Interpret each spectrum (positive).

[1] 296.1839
strong (>30%): 89.061 102.070 133.086 177.114 283.176
medium (5-30%): 85.102 [C6H13+] 87.048 87.087 89.895 102.094 107.069 [C4H11O3+] 131.067 134.095 [C9H12N+] 159.000 161.058 163.079 167.145 [C11H19O+] 177.006 178.114 183.088 198.148 [C11H20NO2+ (loss of C5H6O2)] 202.107 [C9H16NO4+ (loss of C7H10)] 208.139 216.127 221.134 243.148 265.168 290.146
Annotation: Ion formula probably C16H26NO4+. A better scan would help confirm this. (p = 0.77). Elutes at 178 s.

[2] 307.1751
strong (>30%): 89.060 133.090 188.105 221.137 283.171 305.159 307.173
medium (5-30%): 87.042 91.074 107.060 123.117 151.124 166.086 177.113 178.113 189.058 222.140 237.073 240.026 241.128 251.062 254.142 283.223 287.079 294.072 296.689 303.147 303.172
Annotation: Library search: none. Formula: undetermined. Fragments with one fitting formula: 151.124 C9H15N2+, 123.117 C9H15+, 91.074 C4H11O2+, 89.060 C4H9O2+. Elutes at 178 s.

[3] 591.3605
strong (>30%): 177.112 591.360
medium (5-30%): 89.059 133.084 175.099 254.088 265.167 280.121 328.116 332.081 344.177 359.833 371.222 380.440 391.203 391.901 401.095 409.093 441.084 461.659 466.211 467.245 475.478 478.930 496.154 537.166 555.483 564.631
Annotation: [M+H]+ of C26H54O14, probably HO-PEG13-OH, OCCOCCOCCOCCOCCOCCOCCOCCOCCOCCOCCOCCOCCO. Some main peaks are unassigned, so the spectrum may be mixed. Elutes at 179 s.

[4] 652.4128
strong (>30%): 635.387 [C28H59O15+ (loss of NH3)] 652.414 [precursor]
medium (5-30%): 133.086 [C6H13O3+] 177.113 [C8H17O4+] 636.382 [C27H58NO15+ (loss of CH4)]
weak (<5%): 175.094 221.136 [C10H21O5+] 251.153 265.164 [C12H25O6+] 278.138 [C15H20NO4+] 283.183 327.201 [C14H31O8+] 332.858 425.115 425.795 426.005 466.184 481.216 [C17H37O15+] 483.679 497.450 532.644 540.861 547.324 595.350 611.625 619.331 637.392 650.863
Annotation: Ion formula probably C28H62NO15+. (p = 0.86). Elutes at 183 s.

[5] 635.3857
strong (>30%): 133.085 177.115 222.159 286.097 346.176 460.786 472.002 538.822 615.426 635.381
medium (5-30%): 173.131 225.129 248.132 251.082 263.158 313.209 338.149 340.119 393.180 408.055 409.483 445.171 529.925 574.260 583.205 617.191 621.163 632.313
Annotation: Tentatively HO-PEG14-OH, OCCOCCOCCOCCOCCOCCOCCOCCOCCOCCOCCOCCOCCOCCO or a related isomer (C28H58O15, [M+H]+). Some main peaks are unassigned, so the spectrum may be mixed. Elutes at 183 s.

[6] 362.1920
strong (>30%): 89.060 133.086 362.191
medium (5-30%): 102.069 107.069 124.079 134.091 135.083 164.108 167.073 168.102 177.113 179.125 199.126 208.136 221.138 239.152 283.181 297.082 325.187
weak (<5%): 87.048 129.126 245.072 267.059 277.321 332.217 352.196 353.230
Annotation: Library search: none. Formula: undetermined. Fragments with one fitting formula: 107.069 C4H11O3+, 89.060 C4H9O2+. Elutes at 187 s.

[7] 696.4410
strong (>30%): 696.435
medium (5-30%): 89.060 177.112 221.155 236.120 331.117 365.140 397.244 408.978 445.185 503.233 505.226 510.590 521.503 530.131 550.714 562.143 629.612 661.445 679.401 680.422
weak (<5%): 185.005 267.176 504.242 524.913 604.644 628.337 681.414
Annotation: Ion formula probably C30H66NO16+. A better scan would help confirm this. Elutes at 187 s.

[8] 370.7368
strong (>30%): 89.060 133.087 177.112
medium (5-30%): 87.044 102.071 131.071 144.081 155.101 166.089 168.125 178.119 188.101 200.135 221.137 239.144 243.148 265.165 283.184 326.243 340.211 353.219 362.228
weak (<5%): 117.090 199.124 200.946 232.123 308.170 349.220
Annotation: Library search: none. Formula: undetermined. Fragments with one fitting formula: 89.060 C4H9O2+, 87.044 C4H7O2+. Elutes at 191 s.

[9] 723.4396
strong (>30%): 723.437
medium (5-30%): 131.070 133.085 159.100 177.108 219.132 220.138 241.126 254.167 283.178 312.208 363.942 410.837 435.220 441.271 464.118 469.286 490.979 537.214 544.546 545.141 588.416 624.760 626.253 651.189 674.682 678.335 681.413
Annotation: Ion formula probably C32H67O17+. A better scan would help confirm this. Elutes at 191 s.

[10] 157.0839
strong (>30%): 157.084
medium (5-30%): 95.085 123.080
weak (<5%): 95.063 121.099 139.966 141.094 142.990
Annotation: Ion formula probably C6H14NaO3+. Another ion of the same compound would help confirm this. Elutes at 191 s.

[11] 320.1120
strong (>30%): 276.121 [C13H19NNaO4+ (loss of CO2)]
medium (5-30%): 277.125 320.111 [precursor]
weak (<5%): 180.097
Annotation: Ion formula probably C14H19NNaO6+. Another ion of the same compound would help confirm this. (p = 0.76). Elutes at 198 s.

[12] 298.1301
strong (>30%): 298.128 [precursor]
medium (5-30%): 89.060 [C4H9O2+] 93.069 [C7H9+] 95.085 [C7H11+] 151.039 [C8H7O3+] 154.048 211.073 252.123 [C13H18NO4+ (loss of CH2O2)] 253.127 262.126 279.144 280.121 [C14H18NO5+ (loss of H2O)]
weak (<5%): 105.070 [C8H9+] 114.054 [C5H8NO2+] 140.091 141.021 157.088 161.083 [C7H13O4+] 166.088 [C9H12NO2+] 172.063 201.006 219.029 233.084 237.098 240.115 251.078 255.143 293.142
Annotation: Ion formula probably C14H20NO6+. A better scan would help confirm this. (p = 0.76). Elutes at 199 s.

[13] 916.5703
strong (>30%): 133.124 [C7H17O2+] 134.126 177.163 [C13H21+] 186.106 310.283 326.272 [C19H36NO3+] 353.323 [C26H41+] 397.343 [C28H45O+] 420.462 432.237 491.411 [C31H55O4+] 510.357 678.159 721.089 774.297 888.590 899.770 900.799
medium (5-30%): 221.191 [C15H25O+] 222.194 249.989 256.144 411.253 [C26H35O4+] 432.062 467.288 [C22H43O10+] 527.393 655.591 773.417
Annotation: Ion formula probably C40H86NO21+. A better scan would help confirm this. (p = 0.74). Elutes at 204 s.

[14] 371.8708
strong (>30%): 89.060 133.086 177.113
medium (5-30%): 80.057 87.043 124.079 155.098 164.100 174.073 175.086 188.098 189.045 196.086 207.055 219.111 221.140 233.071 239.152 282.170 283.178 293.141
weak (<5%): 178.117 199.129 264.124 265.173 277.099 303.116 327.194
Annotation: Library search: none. Formula: undetermined. Fragments with one fitting formula: 89.060 C4H9O2+, 87.043 C4H7O2+. Elutes at 212 s.

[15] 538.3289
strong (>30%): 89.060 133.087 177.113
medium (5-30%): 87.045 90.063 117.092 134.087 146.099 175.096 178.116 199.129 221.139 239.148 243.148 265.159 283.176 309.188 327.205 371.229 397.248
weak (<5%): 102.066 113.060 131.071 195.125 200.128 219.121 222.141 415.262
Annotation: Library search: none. Formula: undetermined. Fragments with one fitting formula: 89.060 C4H9O2+, 87.045 C4H7O2+. Elutes at 213 s.

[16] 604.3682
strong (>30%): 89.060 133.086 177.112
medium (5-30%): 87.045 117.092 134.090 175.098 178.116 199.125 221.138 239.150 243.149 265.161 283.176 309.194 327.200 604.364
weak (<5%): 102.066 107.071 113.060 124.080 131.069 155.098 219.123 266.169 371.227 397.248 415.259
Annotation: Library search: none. Formula: undetermined. Fragments with one fitting formula: 89.060 C4H9O2+, 87.045 C4H7O2+. Elutes at 219 s.

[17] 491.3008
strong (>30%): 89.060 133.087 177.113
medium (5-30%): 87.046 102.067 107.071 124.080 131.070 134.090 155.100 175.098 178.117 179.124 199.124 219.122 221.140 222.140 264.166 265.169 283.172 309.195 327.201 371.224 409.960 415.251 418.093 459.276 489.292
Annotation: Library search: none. Formula: undetermined. Fragments with one fitting formula: 89.060 C4H9O2+, 87.046 C4H7O2+. Elutes at 229 s.

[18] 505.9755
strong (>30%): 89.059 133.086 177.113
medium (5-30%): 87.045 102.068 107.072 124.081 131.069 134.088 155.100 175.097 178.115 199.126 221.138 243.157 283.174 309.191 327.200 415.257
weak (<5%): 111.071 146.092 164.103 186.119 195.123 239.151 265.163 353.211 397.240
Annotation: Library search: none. Formula: undetermined. Fragments with one fitting formula: 89.059 C4H9O2+, 87.045 C4H7O2+. Elutes at 230 s.

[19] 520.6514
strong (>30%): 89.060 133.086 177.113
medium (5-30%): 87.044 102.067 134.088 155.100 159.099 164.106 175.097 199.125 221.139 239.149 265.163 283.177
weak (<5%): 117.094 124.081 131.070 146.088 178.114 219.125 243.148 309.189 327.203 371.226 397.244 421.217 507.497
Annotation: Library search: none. Formula: undetermined. Fragments with one fitting formula: 89.060 C4H9O2+, 87.044 C4H7O2+. Elutes at 232 s.

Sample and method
Organism or sample type: Homo sapiens
Acquired on: maXis
Study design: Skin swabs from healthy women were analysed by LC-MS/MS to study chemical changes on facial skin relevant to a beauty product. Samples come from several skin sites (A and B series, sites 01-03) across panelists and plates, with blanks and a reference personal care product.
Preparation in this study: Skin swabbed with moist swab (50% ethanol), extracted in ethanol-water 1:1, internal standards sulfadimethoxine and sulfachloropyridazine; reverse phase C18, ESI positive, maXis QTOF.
Material: facial skin swab
Method: C18 reverse phase, ESI positive, maXis
Extract: ethanol-water 1:1
Clinical group: healthy
Dataset: Shiseido skin samples
Accession: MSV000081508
